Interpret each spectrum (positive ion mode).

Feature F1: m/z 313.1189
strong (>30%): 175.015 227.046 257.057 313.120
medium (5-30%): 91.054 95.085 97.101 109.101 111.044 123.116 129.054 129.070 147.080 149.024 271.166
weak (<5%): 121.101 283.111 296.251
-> Mass differences fit C4H8 to 257.057. By mass alone: 129.070 C10H9+, 129.054 C6H9O3+, 123.116 C9H15+, 111.044 C6H7O2+, 109.101 C8H13+, 97.101 C7H13+, 95.085 C7H11+, 91.054 C7H7+. Formula candidates: C15H22O5P+, score 0.48; C16H22ClO4+, score 0.08. Elutes at 614 s.

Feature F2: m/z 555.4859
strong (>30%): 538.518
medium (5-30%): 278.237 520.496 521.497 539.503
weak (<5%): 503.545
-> Ion formula probably C36H63N2O2+. A better scan would help confirm this. Some main peaks are unassigned, so the spectrum may be mixed. Elutes at 621 s.

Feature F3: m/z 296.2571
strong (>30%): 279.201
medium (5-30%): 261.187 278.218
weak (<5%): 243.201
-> Ion formula probably C18H34NO2+. Some main peaks are unassigned, so the spectrum may be mixed. Elutes at 623 s.

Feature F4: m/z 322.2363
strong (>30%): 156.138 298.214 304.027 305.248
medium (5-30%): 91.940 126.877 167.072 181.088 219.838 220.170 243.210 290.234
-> Ion formula probably C19H32NO3+. Elutes at 630 s.

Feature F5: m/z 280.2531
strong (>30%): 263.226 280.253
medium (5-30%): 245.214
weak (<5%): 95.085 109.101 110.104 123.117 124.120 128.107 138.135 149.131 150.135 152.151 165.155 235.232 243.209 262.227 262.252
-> Mass differences fit NH3 to 263.226. Elutes at 635 s.

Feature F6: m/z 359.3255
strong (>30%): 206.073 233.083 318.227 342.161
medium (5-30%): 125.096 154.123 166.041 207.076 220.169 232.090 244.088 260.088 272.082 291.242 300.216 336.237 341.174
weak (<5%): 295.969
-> By mass alone: 154.123 C9H16NO+, 125.096 C8H13O+. Elutes at 639 s.

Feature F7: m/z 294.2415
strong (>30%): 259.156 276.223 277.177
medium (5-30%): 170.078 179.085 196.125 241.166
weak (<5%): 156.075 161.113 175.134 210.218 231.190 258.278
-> The ion is C18H32NO2+. A better scan would help confirm this. Some main peaks are unassigned, so the spectrum may be mixed. Elutes at 643 s.

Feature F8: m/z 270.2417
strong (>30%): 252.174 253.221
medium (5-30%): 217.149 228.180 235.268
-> Ion formula probably C16H32NO2+. Some main peaks are unassigned, so the spectrum may be mixed. Elutes at 649 s.

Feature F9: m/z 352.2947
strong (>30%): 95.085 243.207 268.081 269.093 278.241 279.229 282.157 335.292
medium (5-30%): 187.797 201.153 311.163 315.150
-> Ion formula probably C20H38N3O2+. A better scan would help confirm this. Elutes at 659 s.

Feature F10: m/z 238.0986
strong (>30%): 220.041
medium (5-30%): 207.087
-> The ion is C13H17ClNO+. A better scan would help confirm this. Some main peaks are unassigned, so the spectrum may be mixed. Elutes at 662 s.

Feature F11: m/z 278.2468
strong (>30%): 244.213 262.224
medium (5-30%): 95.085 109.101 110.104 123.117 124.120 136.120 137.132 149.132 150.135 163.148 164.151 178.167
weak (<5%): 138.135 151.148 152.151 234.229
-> The ion is C18H32NO+. A better scan would help confirm this. Some main peaks are unassigned, so the spectrum may be mixed. Elutes at 673 s.

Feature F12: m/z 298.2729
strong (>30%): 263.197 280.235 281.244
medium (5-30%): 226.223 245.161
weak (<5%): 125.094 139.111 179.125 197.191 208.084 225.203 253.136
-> The ion is C18H36NO2+. Some main peaks are unassigned, so the spectrum may be mixed. Elutes at 675 s.

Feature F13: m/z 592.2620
strong (>30%): 207.997 [C3H8NNaO6P+] 385.273 [C25H37O3+] 505.231 [C25H39NaO7P+ (C3H5NO2 lost)]
medium (5-30%): 110.021 [C3H5NNaO2+] 120.966 407.255 487.220 [C25H37NaO6P+]
-> Likely the lipid LPS 22:6 (C28H44NO9P, [M+Na]+). Elutes at 679 s.

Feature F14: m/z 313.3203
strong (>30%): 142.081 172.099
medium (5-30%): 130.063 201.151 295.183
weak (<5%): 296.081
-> The ion is C19H41N2O+. A better scan would help confirm this. Elutes at 683 s.

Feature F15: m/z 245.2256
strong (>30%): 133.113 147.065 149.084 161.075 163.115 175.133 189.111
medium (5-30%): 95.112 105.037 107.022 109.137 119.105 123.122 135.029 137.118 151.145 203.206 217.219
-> The ion is C18H29+. A better scan would help confirm this. Some main peaks are unassigned, so the spectrum may be mixed. Elutes at 685 s.

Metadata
Organism or sample type: Mus musculus
Acquired on: LTQ Orbitrap Velos
Method: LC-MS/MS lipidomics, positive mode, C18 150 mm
Extract: MPLEx chloroform/methanol, lipid phase
Material: brain cortex
Strain: C57BL/6J
Treatment: mock (PBS)
Time: 2 days
Project: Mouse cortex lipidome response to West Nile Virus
Tags: omics, lipidomics, WNV
MassIVE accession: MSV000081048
